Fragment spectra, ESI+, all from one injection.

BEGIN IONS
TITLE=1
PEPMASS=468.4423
135.1167 9 C10H15+
209.0770 10
237.1095 9
255.1210 10
295.1503 12
311.2952 61 C20H39O2+
312.3008 15
368.3554 100 C23H46NO2+
369.3594 28
468.4398 55 precursor
END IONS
Ion formula probably C29H58NO3+. tR 7.9 min.

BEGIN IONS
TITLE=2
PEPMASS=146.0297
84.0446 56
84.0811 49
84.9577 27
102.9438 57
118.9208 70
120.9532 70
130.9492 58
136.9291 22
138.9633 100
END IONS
Likely inorganic or metal-containing ion. tR 0.2 min.

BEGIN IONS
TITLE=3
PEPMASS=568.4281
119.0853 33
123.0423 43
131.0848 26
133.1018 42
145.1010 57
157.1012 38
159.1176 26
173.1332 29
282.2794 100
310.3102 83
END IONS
Fragments with one fitting formula: 173.1332 C13H17+, 159.1176 C12H15+, 157.1012 C12H13+, 145.1010 C11H13+, 133.1018 C10H13+, 119.0853 C9H11+. tR 9.0 min.

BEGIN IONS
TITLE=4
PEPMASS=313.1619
88.0752 46
102.0910 38
109.0648 32 C7H9O+
123.0415 55
123.0804 34 C8H11O+
135.1181 40 C10H15+
181.0819 73
183.0622 100
237.1095 44
311.1422 41
END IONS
Ion formula probably C14H26NaO6+. This spectrum alone may not be enough to confirm it. tR 8.9 min.

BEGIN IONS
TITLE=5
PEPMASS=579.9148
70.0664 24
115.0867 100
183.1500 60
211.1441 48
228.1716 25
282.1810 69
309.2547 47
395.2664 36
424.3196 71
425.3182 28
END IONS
Fragments with one fitting formula: 115.0867 C5H11N2O+, 70.0664 C4H8N+. Commonly read as 70.0664 (proline immonium), though other structures fit. tR 7.0 min.

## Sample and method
Sample origin: Ceratotherium simum simum
Instrument: maXis
Preparation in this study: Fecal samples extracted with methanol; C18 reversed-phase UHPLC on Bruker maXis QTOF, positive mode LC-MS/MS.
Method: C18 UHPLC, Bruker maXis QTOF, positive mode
Extract: methanol
Material: feces
Data set: SD Zoo - Rhino fecal samples 2019 - QTOF
Keywords: rhino, transition, fecal metabolome
